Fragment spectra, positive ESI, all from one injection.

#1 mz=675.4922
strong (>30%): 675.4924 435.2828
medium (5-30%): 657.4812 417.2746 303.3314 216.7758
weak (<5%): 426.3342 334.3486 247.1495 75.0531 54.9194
Tentatively CC(C)CCCCCCCC=CCCC(=O)OC(CCCCCCCCCCCC(C)C)CC(=O)NCC(=O)NC(CO)C(=O)O or a related isomer (C37H68N2O7, [M+Na]+). RT = 12.6 min.
Ranked candidates for C37H68N2O7 [M+Na]+: CC(C)CCCCCCCC=CCCC(=O)OC(CCCCCCCCCCCC(C)C)CC(=O)NCC(=O)NC(CO)C(=O)O (0.23) | CCCCCC=CCCCCCCCC(=O)OC(CCCCCCCC)CCCCCCCC(=O)NCC(=O)NC(CO)C(=O)O (0.06) | COC(=O)C(CO)NC(=O)CNC(=O)CC(CCCCCCCCCCC(C)C)OC(=O)CCC=CCCCCCCCC(C)C (in silico) (0.04) | something else (0.67)
Assigned peaks: 675.4924: precursor | 657.4812: C37H66N2NaO6+ loss of H2O | 435.2828: C22H40N2NaO5+ | 426.3342: C26H45NNaO2+

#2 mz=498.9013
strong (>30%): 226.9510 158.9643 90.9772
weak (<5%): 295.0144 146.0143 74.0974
Probably not a sample metabolite as such: salt cluster ion, C7H3O10F6Na6+. RT = 12.5 min

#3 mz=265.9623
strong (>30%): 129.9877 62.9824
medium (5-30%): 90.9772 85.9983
Likely inorganic or metal-containing ion. RT = 12.5 min

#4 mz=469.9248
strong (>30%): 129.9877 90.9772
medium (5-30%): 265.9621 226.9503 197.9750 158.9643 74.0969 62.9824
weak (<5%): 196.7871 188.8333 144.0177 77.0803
Likely inorganic or metal-containing ion. RT = 12.7 min

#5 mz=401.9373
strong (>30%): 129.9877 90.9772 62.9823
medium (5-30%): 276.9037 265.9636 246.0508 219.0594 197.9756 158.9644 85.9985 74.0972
Likely inorganic or metal-containing ion. RT = 12.6 min

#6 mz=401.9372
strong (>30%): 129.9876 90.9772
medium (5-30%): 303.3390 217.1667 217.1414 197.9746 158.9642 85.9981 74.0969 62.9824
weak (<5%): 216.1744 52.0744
Likely inorganic or metal-containing ion. RT = 12.7 min

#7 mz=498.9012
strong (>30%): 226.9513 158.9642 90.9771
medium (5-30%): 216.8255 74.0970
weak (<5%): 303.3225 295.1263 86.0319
Probably not a sample metabolite as such: salt cluster ion, C7H3O10F6Na6+. RT = 12.7 min

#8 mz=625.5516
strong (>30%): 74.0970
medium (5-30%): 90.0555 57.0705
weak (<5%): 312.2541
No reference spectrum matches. Candidate ion formulas, none certain: C37H73N2O5+, score 0.87. Top candidate: [M+H]+ of C37H72N2O5. If C37H73N2O5+: peaks explained: 90.0555 C3H8NO2+, 74.0970 C4H12N+, 57.0705 C4H9+. RT = 12.7 min

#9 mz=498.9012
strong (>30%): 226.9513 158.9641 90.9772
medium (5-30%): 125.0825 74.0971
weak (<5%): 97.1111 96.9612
Probably not a sample metabolite as such: salt cluster ion, C7H3O10F6Na6+. RT = 12.4 min

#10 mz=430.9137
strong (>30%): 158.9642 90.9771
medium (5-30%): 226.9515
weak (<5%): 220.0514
Probably not a sample metabolite as such: salt cluster ion, C6H6O12Na7+. RT = 12.8 min

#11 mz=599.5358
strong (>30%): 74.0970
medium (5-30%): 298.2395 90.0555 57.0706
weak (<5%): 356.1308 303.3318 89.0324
Tentative composition C35H71N2O5+. This ion alone may not settle the call. RT = 12.7 min.
Assigned peaks: 90.0555: C3H8NO2+ | 74.0970: C4H12N+ | 57.0706: C4H9+

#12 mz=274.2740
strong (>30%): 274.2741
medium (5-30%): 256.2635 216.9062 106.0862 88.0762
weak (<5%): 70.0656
Composition C16H36NO2+; not identified further. RT = 12.5 min.
Ranked candidates: Palmitic acid, CCCCCCCCCCCCCCCC(=O)O as [M+NH4]+ (0.30) | Lauryldiethanolamine, CCCCCCCCCCCCN(CCO)CCO as [M+H]+ (0.11) | something else (0.59)
Assigned peaks: 274.2741: precursor | 256.2635: C16H34NO+ loss of H2O | 106.0862: C4H12NO2+ | 88.0762: C4H10NO+ | 70.0656: C4H8N+

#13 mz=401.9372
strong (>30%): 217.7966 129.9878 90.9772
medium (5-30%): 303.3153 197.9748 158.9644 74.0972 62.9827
Likely inorganic or metal-containing ion. RT = 12.5 min

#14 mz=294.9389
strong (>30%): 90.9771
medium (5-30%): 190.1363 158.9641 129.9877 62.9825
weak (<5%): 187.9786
Likely inorganic or metal-containing ion. RT = 12.7 min

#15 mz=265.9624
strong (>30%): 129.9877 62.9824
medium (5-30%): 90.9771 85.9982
Likely inorganic or metal-containing ion. RT = 12.7 min

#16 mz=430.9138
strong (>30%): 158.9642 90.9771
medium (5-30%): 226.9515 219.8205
Probably not a sample metabolite as such: salt cluster ion, C6H6O12Na7+. RT = 12.6 min

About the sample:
Source given for the study: environmental samples
Mass spectrometer: Q Exactive HF
Preparation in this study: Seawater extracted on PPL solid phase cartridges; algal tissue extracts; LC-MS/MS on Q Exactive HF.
This injection: setting: kelp forest site 1; extract: PPL solid phase extraction; water position: Mid_water; material: seawater dissolved organic matter
Project: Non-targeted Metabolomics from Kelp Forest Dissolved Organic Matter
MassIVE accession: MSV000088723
